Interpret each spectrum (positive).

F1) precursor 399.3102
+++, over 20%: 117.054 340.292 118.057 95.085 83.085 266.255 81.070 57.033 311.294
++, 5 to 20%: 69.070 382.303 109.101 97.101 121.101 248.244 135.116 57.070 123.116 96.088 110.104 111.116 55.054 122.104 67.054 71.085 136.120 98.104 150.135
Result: Ion formula probably C23H43O5+. Elutes at 16.4 min.
Peak formulas, by exact mass: 55.054 = C4H7+; 57.033 = C3H5O+; 57.070 = C4H9+; 67.054 = C5H7+; 69.070 = C5H9+; 71.085 = C5H11+; 81.070 = C6H9+; 83.085 = C6H11+; 95.085 = C7H11+; 97.101 = C7H13+; 109.101 = C8H13+; 111.116 = C8H15+; 117.054 = C5H9O3+; 121.101 = C9H13+; 123.116 = C9H15+; 135.116 = C10H15+; 311.294 = C20H39O2+ (loss of C3H4O3)

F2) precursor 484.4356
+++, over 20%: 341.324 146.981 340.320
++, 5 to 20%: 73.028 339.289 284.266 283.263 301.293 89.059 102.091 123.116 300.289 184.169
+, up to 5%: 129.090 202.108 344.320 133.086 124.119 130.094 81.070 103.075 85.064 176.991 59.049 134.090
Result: Composition C29H58NO4+; not identified further. This scan alone may not settle the call. Some main peaks are unassigned, so the spectrum may be mixed. Elutes at 16.4 min.

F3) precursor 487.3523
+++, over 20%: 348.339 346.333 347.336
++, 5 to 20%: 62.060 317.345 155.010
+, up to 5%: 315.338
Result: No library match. No confident formula. Neutral losses: C2H8NO4P to 346.333. Low-mass fragments fit 62.060 C2H8NO+. Elutes at 16.3 min.

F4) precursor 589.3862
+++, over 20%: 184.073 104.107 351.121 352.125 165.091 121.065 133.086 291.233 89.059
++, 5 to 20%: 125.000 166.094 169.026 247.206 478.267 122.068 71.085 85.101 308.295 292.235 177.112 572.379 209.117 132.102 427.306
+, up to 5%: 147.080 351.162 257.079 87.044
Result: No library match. No confident formula. Low-mass fragments fit 165.091 C10H13O2+, 133.086 C6H13O3+, 132.102 C6H14NO2+, 121.065 C8H9O+, 104.107 C5H14NO+, 89.059 C4H9O2+, 85.101 C6H13+, 71.085 C5H11+. Elutes at 16.3 min.

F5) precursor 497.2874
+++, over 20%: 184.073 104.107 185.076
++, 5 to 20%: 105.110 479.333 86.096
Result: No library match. No confident formula. Low-mass fragments fit 104.107 C5H14NO+, 86.096 C5H12N+. Elutes at 16.3 min.

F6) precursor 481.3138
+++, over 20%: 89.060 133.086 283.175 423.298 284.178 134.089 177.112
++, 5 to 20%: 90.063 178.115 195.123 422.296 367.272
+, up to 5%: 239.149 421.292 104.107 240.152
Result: Ion formula probably C23H47NO7P+. What was isolated is the M+1 isotope of that ion. (p = 0.69). Elutes at 16.3 min.

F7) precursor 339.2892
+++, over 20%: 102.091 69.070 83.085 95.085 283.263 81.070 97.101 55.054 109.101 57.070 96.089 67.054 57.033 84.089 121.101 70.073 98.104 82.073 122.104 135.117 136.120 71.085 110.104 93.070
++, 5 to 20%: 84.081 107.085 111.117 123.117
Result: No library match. No confident formula. Low-mass fragments fit 135.117 C10H15+, 123.117 C9H15+, 121.101 C9H13+, 111.117 C8H15+, 109.101 C8H13+, 107.085 C8H11+, 102.091 C5H12NO+, 97.101 C7H13+, 95.085 C7H11+, 93.070 C7H9+, 84.081 C5H10N+, 83.085 C6H11+, 81.070 C6H9+, 71.085 C5H11+, 69.070 C5H9+, 67.054 C5H7+, 57.070 C4H9+, 57.033 C3H5O+, 55.054 C4H7+. Elutes at 16.3 min.

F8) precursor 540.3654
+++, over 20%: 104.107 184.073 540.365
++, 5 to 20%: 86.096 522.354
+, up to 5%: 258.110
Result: C26H55NO8P+; most likely C26H54NO8P as [M+H]+. No structure assigned. (p = 0.93). Elutes at 16.3 min.
Peak formulas, by exact mass: 86.096 = C5H12N+; 104.107 = C5H14NO+; 184.073 = C5H15NO4P+; 522.354 = C26H53NO7P+ (loss of H2O); 540.365 = C26H55NO8P+ (precursor)

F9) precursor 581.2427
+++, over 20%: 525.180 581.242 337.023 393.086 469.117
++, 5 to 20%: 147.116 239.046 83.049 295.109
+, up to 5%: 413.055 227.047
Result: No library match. Candidate ion formulas, none certain: C29H43O8P2+, score 0.13. Neutral losses: C4H8 to 525.180. Low-mass fragments fit 147.116 C11H15+, 83.049 C5H7O+. Elutes at 16.3 min.

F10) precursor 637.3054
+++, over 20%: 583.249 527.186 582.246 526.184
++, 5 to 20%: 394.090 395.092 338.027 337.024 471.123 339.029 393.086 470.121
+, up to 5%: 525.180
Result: Tentatively CC(C)c1c(C(=O)Nc2ccccc2)c(-c2ccccc2)c(-c2ccc(F)cc2)n1CCC(O)CC(O)CC(=O)OC(C)(C)C (C37H43FN2O5, [M+Na]+). This scan alone may not settle the call. (p = 0.63). Elutes at 16.3 min.
Structure candidates for C37H43FN2O5 [M+Na]+, most likely first: CC(C)c1c(C(=O)Nc2ccccc2)c(-c2ccccc2)c(-c2ccc(F)cc2)n1CCC(O)CC(O)CC(=O)OC(C)(C)C (63%); not listed (37%)
Peak formulas, by exact mass: 393.086 = C21H14FN2O5+; 394.090 = C22H15N2NaO4+•; 526.184 = C29H28FN2NaO5+•; 582.246 = C33H36FN2NaO5+•

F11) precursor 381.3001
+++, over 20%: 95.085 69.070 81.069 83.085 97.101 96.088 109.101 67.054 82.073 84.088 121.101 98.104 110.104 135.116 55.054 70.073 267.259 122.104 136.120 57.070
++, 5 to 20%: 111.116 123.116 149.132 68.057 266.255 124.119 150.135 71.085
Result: Ion formula probably C23H41O4+. Elutes at 16.3 min.
Peak formulas, by exact mass: 55.054 = C4H7+; 57.070 = C4H9+; 67.054 = C5H7+; 69.070 = C5H9+; 71.085 = C5H11+; 81.069 = C6H9+; 83.085 = C6H11+; 95.085 = C7H11+; 97.101 = C7H13+; 109.101 = C8H13+; 111.116 = C8H15+; 121.101 = C9H13+; 123.116 = C9H15+; 135.116 = C10H15+; 149.132 = C11H17+

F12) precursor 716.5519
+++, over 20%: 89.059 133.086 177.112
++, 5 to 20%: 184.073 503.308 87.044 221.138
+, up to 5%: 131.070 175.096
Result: C36H78NO12+; most likely C36H74O12 as [M+NH4]+. No structure assigned. (p = 0.77). Elutes at 16.3 min.
Structure candidates for C36H74O12 [M+NH4]+, most likely first: CCCCCCCCCCCCCCOCCOCCOCCOCCOCCOCCOCCOCCOCCOCCOCCO (46%); not listed (54%)
Peak formulas, by exact mass: 87.044 = C4H7O2+; 89.059 = C4H9O2+; 131.070 = C6H11O3+; 133.086 = C6H13O3+; 177.112 = C8H17O4+; 184.073 = C9H12O4+•; 221.138 = C10H21O5+

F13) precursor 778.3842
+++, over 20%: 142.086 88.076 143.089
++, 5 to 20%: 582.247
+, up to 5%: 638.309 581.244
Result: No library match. No confident formula. Low-mass fragments fit 142.086 C7H12NO2+, 88.076 C4H10NO+. Elutes at 16.3 min.

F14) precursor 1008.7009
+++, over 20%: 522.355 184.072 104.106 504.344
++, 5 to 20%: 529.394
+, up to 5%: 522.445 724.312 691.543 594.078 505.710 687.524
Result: Ion formula probably C48H104N3O14P2+. Another ion of the same compound would help confirm this. (p = 0.86). Elutes at 16.3 min.
Peak formulas, by exact mass: 104.106 = C5H14NO+; 184.072 = C5H15NO4P+

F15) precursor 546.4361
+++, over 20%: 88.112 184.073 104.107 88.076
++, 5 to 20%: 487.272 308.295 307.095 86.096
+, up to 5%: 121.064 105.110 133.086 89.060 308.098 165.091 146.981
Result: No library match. Candidate ion formulas, none certain: C30H60NO7+, score 0.75. Under C30H60NO7+: assigned ions: 121.064 C8H9O+, 104.107 C5H14NO+, 88.112 C5H14N+, 88.076 C4H10NO+, 86.096 C5H12N+. Elutes at 16.3 min.

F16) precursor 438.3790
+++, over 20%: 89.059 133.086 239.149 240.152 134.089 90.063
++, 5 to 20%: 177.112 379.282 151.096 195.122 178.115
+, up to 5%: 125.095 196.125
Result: C23H52NO6+; most likely C23H48O6 as [M+NH4]+. No structure assigned. (p = 0.89). Elutes at 16.4 min.
Structure candidates for C23H48O6 [M+NH4]+, most likely first: 2-[2-[2-[2-(2-tridecoxyethoxy)ethoxy]ethoxy]ethoxy]ethanol, CCCCCCCCCCCCCOCCOCCOCCOCCOCCO (13%); CCCCCCCCCCCC(C)OCCOCCOCCOCCOCCO (in silico) (8%); CCCCCCCC(CCCCC)OCCOCCOCCOCCOCCO (3%); not listed (76%)
Peak formulas, by exact mass: 125.095 = C8H13O+; 151.096 = C6H15O4+; 195.122 = C8H19O5+; 239.149 = C10H23O6+

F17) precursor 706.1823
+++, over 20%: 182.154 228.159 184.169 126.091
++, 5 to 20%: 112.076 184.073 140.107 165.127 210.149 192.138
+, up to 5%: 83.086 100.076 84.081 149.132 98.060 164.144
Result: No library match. No confident formula. Low-mass fragments fit 165.127 C11H17O+, 140.107 C8H14NO+, 126.091 C7H12NO+, 112.076 C6H10NO+. Elutes at 16.4 min.

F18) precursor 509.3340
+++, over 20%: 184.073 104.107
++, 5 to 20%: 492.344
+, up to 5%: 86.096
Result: C24H50N2O7P+; most likely C24H49N2O7P as [M+H]+. No structure assigned. (p = 0.70). Elutes at 16.4 min.
Structure candidates for C24H49N2O7P [M+H]+, most likely first: CCCCCCCCCCCCCCCC(=O)NC(COP(=O)([O-])OCC[N+](C)(C)C)C(=O)O (43%); not listed (57%)
Peak formulas, by exact mass: 86.096 = C5H12N+; 104.107 = C5H14NO+; 184.073 = C5H15NO4P+

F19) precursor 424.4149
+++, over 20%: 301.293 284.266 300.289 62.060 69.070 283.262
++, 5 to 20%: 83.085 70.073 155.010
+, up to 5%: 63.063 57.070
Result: Composition C27H54NO2+; not identified further. This scan alone may not settle the call. Some main peaks are unassigned, so the spectrum may be mixed. Elutes at 16.3 min.

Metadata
Sample origin: Homo sapiens
MS platform: Orbitrap Eclipse
Material: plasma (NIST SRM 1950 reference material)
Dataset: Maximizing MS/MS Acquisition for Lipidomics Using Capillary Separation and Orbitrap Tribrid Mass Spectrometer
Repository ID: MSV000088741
